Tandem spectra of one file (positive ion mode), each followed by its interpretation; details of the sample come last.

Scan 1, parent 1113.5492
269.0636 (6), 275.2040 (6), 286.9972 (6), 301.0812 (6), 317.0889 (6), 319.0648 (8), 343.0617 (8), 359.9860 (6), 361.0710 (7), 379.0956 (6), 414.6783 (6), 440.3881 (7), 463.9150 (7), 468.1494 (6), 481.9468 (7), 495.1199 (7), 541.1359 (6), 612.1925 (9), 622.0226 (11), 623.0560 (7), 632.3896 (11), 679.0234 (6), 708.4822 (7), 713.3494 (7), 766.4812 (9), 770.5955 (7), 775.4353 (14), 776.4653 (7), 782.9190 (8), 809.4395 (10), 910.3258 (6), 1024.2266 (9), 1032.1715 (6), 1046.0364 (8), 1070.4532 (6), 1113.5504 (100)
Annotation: Tentative composition C53H86NaO23+. This scan alone may not settle the call. (p = 0.72). RT 215 s.
Peaks:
1113.5504 = C53H86NaO23+ (precursor)
317.0889 = C13H17O9+
301.0812 = C18H14NaO3+

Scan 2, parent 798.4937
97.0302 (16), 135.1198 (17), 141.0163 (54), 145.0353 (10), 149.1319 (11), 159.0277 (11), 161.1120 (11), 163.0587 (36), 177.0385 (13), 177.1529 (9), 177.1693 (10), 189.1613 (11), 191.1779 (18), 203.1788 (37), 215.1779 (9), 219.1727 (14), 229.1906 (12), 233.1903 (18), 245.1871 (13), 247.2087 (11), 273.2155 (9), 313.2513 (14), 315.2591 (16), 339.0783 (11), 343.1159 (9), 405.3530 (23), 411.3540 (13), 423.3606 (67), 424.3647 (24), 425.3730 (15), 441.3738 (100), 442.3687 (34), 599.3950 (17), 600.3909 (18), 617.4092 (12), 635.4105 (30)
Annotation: Tentative composition C42H72NO13+. (p = 0.71). RT 286 s.
Peaks:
635.4105 = C36H59O9+
600.3909 = C28H58NO12+
599.3950 = C29H59O12+
442.3687 = C29H48NO2+
441.3738 = C30H49O2+
425.3730 = C30H49O+
423.3606 = C30H47O+
313.2513 = C22H33O+
247.2087 = C17H27O+
233.1903 = C16H25O+
219.1727 = C15H23O+
215.1779 = C16H23+
203.1788 = C15H23+
191.1779 = C14H23+
177.0385 = C6H9O6+
163.0587 = C6H11O5+
159.0277 = C6H7O5+
149.1319 = C11H17+
97.0302 = C5H5O2+

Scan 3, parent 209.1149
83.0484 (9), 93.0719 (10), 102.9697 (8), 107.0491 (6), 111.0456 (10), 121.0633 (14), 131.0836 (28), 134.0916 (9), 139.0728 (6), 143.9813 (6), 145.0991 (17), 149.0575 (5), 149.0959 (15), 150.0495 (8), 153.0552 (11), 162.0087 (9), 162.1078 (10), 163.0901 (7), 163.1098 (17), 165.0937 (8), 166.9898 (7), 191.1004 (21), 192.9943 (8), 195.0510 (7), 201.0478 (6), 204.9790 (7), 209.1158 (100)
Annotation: The ion is C12H17O3+. This scan alone may not settle the call. RT 139 s.

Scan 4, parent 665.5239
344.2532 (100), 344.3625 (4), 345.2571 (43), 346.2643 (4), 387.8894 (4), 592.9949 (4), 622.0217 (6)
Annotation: Tentatively the lipid NAE 18:3 (C20H35NO2, [2M+Na]+). This ion alone may not settle the call. (p = 0.66). RT 360 s.
Peaks:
344.2532 = C20H35NNaO2+

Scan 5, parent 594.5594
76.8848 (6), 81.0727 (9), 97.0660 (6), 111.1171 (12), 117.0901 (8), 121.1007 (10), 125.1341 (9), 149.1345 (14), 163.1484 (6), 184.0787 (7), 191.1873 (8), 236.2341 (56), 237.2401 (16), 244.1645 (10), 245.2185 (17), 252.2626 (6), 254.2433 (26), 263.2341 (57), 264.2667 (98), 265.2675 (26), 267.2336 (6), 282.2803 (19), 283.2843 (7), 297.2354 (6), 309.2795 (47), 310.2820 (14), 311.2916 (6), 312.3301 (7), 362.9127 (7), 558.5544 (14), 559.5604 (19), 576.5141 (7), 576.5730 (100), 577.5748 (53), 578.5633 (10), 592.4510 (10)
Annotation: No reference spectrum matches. No formula scored well. Fragments with one fitting formula: 125.1341 C9H17+, 111.1171 C8H15+. RT 538 s.

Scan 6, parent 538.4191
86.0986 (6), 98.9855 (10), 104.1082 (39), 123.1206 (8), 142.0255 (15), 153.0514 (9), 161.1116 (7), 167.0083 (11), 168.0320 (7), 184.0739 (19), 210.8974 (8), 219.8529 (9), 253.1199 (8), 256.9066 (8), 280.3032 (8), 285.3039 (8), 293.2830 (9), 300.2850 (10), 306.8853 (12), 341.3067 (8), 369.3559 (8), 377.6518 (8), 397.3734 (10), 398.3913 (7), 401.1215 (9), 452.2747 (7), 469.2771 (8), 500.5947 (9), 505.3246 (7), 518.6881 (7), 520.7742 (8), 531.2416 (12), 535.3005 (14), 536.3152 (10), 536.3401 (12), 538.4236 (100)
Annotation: Tentative composition C28H61NO6P+. RT 374 s.

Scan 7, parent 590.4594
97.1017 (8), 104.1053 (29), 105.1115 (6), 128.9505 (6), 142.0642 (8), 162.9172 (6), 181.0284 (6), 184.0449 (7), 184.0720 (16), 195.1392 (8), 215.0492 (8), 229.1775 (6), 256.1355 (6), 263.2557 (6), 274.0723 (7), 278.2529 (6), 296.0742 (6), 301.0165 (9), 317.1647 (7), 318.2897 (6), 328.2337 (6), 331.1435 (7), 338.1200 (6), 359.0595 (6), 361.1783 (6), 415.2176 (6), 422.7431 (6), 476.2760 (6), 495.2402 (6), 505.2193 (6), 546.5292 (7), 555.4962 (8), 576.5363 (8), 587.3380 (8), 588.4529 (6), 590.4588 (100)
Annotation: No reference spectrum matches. No formula scored well. Fragments with one fitting formula: 104.1053 C5H14NO+, 97.1017 C7H13+. RT 413 s.

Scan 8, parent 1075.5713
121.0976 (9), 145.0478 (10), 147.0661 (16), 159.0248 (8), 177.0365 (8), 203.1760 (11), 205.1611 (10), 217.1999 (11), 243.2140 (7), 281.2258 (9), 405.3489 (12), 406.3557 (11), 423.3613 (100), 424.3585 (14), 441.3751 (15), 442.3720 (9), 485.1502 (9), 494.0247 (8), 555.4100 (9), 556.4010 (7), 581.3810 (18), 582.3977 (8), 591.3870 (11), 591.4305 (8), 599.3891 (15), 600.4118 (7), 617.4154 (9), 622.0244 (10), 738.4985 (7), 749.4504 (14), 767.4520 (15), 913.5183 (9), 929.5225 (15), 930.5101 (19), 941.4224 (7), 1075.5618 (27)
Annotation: Tentatively CC1OC(OC2CC(C)(C)CC3C4=CCC5C6(C)CCC(OC7OC(C(=O)O)C(O)C(O)C7OC7OC(CO)C(O)C(O)C7OC7OCC(O)C(O)C7O)C(C)(CO)C6CCC5(C)C4(C)CCC23C)C(O)C(O)C1O or a related isomer (C53H86O22, [M+H]+). (p = 0.58). RT 234 s.
Peaks:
1075.5618 = C53H87O22+ (precursor)
913.5183 = C47H77O17+
767.4520 = C41H67O13+
617.4154 = C29H61O13+
599.3891 = C36H55O7+
441.3751 = C30H49O2+
423.3613 = C30H47O+
405.3489 = C30H45+
281.2258 = C21H29+
205.1611 = C14H21O+
147.0661 = C6H11O4+
145.0478 = C6H9O4+
Candidates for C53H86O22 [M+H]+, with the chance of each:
CC1OC(OC2CC(C)(C)CC3C4=CCC5C6(C)CCC(OC7OC(C(=O)O)C(O)C(O)C7OC7OC(CO)C(O)C(O)C7OC7OCC(O)C(O)C7O)C(C)(CO)C6CCC5(C)C4(C)CCC23C)C(O)C(O)C1O (10%)
CC1OC(OC2C(OC3C(OC4CCC5(C)C(CCC6(C)C5CC=C5C7CC(C)(C)CC(O)C7(C)CCC56C)C4(C)CO)OC(C(=O)O)C(O)C3O)OC(CO)C(O)C2OC2OCC(O)C(O)C2O)C(O)C(O)C1O (4%)
something else (86%)

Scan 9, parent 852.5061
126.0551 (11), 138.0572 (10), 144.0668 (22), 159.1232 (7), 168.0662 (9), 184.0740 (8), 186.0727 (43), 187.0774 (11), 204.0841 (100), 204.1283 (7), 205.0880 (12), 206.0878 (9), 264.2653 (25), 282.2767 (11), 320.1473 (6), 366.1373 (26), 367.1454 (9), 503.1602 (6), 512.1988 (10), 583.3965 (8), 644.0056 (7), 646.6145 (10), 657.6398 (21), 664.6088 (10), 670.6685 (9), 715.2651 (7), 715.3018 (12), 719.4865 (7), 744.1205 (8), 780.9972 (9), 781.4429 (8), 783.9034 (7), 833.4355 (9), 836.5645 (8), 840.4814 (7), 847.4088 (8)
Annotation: Tentative composition C45H74NO14+. Much of the strong signal is not assigned to this ion. RT 419 s.

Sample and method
Organism: Homo sapiens
Instrument: impact
Study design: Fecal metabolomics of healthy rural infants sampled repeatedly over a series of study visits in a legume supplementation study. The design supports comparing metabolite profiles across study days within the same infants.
Material: feces
Time: day 24
Method: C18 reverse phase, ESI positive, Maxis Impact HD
Extract: ethanol-water (9:1)
Clinical group: healthy
Dataset: Malawi Legume Study
